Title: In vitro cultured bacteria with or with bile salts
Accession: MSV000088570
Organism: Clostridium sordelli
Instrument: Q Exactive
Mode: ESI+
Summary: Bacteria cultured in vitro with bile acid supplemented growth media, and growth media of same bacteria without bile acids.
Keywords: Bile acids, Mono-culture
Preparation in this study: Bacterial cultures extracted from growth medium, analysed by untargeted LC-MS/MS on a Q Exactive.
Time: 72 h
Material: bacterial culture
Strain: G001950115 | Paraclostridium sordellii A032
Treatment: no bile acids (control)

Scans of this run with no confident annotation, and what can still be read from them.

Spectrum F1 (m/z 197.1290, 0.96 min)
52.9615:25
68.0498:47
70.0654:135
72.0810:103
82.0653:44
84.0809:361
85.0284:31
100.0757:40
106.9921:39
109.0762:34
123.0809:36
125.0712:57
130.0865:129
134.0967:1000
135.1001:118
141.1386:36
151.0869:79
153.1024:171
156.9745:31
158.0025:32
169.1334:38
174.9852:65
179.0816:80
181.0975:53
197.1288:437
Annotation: [M+H]+ of C10H16N2O2; best candidate, uncertain: alpha-Amino-1H-pyrrole-1-hexanoic acid, NC(CCCCn1cccc1)C(=O)O. Class: Carboxylic acids and derivatives. (p = 0.67).
Candidates for C10H16N2O2 [M+H]+, with the chance of each: alpha-Amino-1H-pyrrole-1-hexanoic acid, NC(CCCCn1cccc1)C(=O)O (67%) | other (33%)

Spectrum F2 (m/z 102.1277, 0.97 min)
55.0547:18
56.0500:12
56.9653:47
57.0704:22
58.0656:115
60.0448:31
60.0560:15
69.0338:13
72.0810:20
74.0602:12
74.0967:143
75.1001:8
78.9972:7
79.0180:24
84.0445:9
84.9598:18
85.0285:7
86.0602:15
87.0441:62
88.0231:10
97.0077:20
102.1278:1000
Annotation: Precursor loses C2H4 to 74.0967, C2H7N to 57.0704. [M+H]+ of C6H15N; best candidate, uncertain: Triethylamine, CCN(CC)CC. Class: Organonitrogen compounds. (p = 0.60).
Candidates for C6H15N [M+H]+, with the chance of each: Triethylamine, CCN(CC)CC (60%) | N,N-dimethylbutylamine, CCCCN(C)C (3%) | other (37%)

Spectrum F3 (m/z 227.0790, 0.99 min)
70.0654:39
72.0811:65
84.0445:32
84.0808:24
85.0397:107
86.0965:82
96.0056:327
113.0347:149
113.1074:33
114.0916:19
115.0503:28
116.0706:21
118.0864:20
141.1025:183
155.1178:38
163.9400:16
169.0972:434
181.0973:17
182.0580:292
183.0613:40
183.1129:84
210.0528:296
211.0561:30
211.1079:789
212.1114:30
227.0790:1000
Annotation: Precursor loses NH3 to 210.0528, CH3NO to 182.0580. The ion is C11H12N2NaO2+. This ion alone may not settle the call.

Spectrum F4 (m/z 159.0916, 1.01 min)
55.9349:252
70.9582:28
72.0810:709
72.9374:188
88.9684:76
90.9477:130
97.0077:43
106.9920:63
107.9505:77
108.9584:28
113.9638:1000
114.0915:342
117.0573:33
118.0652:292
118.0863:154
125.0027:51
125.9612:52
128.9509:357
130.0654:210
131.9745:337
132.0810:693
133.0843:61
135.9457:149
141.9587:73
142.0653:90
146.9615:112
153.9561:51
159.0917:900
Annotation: Precursor loses HCN to 132.0810. Best ion formula, uncertain: C10H11N2+. Some main peaks are unassigned, so the spectrum may be mixed.

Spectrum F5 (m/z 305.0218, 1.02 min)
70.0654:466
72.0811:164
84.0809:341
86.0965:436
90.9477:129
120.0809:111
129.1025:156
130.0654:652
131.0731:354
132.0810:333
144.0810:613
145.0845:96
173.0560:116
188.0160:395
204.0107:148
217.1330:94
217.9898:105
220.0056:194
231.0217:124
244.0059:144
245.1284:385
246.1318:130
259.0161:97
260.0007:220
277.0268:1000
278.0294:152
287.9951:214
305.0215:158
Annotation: Reads as iron adduct ion (FeC12H13N2O4+). This scan alone may not settle the call. (p = 0.68)

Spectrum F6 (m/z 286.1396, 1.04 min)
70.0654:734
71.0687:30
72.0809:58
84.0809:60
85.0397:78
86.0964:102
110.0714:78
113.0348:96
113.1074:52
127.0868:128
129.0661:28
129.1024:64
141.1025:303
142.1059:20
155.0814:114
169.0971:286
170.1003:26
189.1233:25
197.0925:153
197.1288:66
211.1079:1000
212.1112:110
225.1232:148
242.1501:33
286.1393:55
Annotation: Precursor loses C2H5NO2 to 211.1079. C12H20N3O5+; most likely C12H19N3O5 as [M+H]+. No structure assigned. (p = 0.75)

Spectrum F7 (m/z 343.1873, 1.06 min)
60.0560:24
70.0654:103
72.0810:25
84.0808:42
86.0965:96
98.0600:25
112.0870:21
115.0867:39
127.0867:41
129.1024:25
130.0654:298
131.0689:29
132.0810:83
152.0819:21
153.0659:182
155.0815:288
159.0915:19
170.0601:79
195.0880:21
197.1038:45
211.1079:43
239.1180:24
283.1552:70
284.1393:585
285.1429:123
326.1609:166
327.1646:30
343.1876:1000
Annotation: Precursor loses NH3 to 326.1609. [M+H]+ of C17H22N6O2; a weak lead is NC(N)=NCCCC1NC(=O)C(Cc2c[nH]c3ccccc23)NC1=O or something close to it. (p = 0.54).
Candidates for C17H22N6O2 [M+H]+, with the chance of each: NC(N)=NCCCC1NC(=O)C(Cc2c[nH]c3ccccc23)NC1=O (54%) | other (46%)

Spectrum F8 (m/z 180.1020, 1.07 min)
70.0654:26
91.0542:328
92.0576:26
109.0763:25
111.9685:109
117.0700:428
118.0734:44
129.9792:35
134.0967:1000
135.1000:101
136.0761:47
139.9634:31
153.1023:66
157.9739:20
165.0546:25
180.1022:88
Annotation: Precursor loses CH2O2 to 134.0967. Likely Homophenylalanine, NC(CCc1ccccc1)C(=O)O (C10H13NO2, [M+H]+). Class: Carboxylic acids and derivatives. (p = 0.79).
Candidates for C10H13NO2 [M+H]+, with the chance of each: Homophenylalanine, NC(CCc1ccccc1)C(=O)O (79%) | other (21%)

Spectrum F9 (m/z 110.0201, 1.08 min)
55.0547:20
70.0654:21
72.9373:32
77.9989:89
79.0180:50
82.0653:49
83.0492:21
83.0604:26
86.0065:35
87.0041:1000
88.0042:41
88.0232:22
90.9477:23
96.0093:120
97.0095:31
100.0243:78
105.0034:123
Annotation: Reads as magnesium adduct ion (MgC2H4N3O+). This scan alone may not settle the call. (p = 0.89)

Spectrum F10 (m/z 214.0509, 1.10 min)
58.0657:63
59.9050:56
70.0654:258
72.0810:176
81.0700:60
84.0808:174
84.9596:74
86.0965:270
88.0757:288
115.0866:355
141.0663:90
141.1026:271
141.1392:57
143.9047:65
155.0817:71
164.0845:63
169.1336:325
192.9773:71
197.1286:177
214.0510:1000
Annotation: The ion is C7H13NNaO3S+. This ion alone may not settle the call.

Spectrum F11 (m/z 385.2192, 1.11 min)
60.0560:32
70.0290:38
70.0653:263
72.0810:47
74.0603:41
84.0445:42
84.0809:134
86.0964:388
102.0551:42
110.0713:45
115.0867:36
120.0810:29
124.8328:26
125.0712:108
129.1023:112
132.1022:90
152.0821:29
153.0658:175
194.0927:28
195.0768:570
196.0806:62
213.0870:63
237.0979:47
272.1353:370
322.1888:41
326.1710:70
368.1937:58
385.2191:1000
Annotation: Precursor loses NH3 to 368.1937. Best ion formula, uncertain: C16H29N6O5+. (p = 0.85)

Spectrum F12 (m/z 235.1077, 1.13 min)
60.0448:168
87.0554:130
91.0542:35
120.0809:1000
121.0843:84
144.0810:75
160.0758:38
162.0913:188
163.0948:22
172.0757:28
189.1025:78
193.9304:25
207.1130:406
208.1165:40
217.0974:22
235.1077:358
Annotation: Precursor loses CO to 207.1130. [M+H]+ of C12H14N2O3; a weak lead is CYCLO(-PHE-SER), O=C1NC(Cc2ccccc2)C(=O)NC1CO or something close to it. Class: Carboxylic acids and derivatives. (p = 0.62).
Candidates, with the chance of each: CYCLO(-PHE-SER), O=C1NC(Cc2ccccc2)C(=O)NC1CO as [M+H]+ (62%) | Ser-phe, NC(CO)C(=O)NC(Cc1ccccc1)C(=O)O as [M+H-H2O]+ (6%) | other (32%)

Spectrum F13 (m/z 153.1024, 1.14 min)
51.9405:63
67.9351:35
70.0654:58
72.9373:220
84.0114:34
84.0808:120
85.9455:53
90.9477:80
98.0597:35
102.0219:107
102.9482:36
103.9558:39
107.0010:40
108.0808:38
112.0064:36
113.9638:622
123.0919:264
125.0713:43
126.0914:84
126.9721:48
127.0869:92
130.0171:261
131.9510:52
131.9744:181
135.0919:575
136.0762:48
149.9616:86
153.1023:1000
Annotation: Precursor loses H2O to 135.0919, HCN to 126.0914, CH2O to 123.0919. The ion is C8H13N2O+.

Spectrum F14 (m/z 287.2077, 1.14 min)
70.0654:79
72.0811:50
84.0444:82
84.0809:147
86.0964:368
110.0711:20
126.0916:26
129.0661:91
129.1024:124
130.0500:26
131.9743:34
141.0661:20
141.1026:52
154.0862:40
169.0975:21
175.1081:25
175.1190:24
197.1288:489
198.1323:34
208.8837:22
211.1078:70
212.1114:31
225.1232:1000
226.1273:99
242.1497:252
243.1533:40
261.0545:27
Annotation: Precursor loses C2H7N to 242.1497. Small ions: 141.1026 C7H13N2O+, 129.1024 C6H13N2O+, 129.0661 C5H9N2O2+, 86.0964 C5H12N+, 84.0809 C5H10N+, 84.0444 C4H6NO+, 70.0654 C4H8N+. Possible markers: 86.0964 (leucine or isoleucine immonium). Formula candidates: C13H27N4O3+ (score 0.15, explains 63%). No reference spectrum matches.

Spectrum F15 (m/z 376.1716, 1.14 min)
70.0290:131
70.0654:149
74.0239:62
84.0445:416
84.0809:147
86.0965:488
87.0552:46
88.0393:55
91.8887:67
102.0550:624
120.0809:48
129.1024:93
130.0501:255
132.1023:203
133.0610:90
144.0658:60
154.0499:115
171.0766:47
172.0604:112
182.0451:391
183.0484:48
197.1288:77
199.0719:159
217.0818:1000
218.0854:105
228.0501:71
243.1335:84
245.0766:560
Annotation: [M+H]+ of C15H25N3O8; a weak lead is Asp-Glu-Leu, CC(C)CC(NC(=O)C(CCC(=O)O)NC(=O)C(N)CC(=O)O)C(=O)O or something close to it. (p = 0.51).
Candidates for C15H25N3O8 [M+H]+, with the chance of each: Asp-Glu-Ile, CCC(C)C(NC(=O)C(CCC(=O)O)NC(=O)C(N)CC(=O)O)C(=O)O (9%) | Asp-Glu-Leu, CC(C)CC(NC(=O)C(CCC(=O)O)NC(=O)C(N)CC(=O)O)C(=O)O (8%) | other (83%)

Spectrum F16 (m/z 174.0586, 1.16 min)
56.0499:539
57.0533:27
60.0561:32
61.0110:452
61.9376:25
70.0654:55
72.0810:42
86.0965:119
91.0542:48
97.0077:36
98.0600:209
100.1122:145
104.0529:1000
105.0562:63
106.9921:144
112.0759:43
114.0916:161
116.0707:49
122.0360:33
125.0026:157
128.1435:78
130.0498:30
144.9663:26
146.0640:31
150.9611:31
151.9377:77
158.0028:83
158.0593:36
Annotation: [M+H-H2O]+ of C7H13NO3S; best candidate, uncertain: N-acetyl-dl-methionine, CSCCC(NC(C)=O)C(=O)O. Class: Carboxylic acids and derivatives. (p = 0.53).
Candidates for C7H13NO3S [M+H-H2O]+, with the chance of each: N-acetyl-dl-methionine, CSCCC(NC(C)=O)C(=O)O (53%) | other (47%)

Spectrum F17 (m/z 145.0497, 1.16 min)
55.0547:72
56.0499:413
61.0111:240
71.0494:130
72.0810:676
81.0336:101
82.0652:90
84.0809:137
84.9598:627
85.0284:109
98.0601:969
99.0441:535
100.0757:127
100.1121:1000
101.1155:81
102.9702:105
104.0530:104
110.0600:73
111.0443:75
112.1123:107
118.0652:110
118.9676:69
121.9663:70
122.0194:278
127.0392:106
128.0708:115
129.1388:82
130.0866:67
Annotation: Precursor loses H2O to 127.0392, CH2O2 to 99.0441, C2H4O2 to 85.0284, C2H2O3 to 71.0494. Small ions: 127.0392 C6H7O3+, 111.0443 C6H7O2+, 99.0441 C5H7O2+, 85.0284 C4H5O2+, 82.0652 C5H8N+, 81.0336 C5H5O+, 71.0494 C4H7O+, 55.0547 C4H7+. No confident formula. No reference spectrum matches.

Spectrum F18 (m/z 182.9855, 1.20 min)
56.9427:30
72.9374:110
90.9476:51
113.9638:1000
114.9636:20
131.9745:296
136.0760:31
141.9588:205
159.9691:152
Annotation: Likely inorganic or metal-containing ion. (p = 0.80)

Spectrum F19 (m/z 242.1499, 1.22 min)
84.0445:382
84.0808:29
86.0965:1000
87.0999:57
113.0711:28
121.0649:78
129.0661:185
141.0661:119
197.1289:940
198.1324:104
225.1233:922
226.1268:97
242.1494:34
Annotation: Precursor loses NH3 to 225.1233, CH3NO to 197.1289. [M+H]+ of C11H19N3O3; a weak lead is CC(C)CC1NC(=O)C(CCC(N)=O)NC1=O or something close to it. Class: Carboxylic acids and derivatives. (p = 0.63).
Candidates for C11H19N3O3 [M+H]+, with the chance of each: CC(C)CC1NC(=O)C(CCC(N)=O)NC1=O (63%) | 3-(5-butan-2-yl-3,6-dioxopiperazin-2-yl)propanamide, CCC(C)C1NC(=O)C(CCC(N)=O)NC1=O (in silico) (3%) | other (34%)
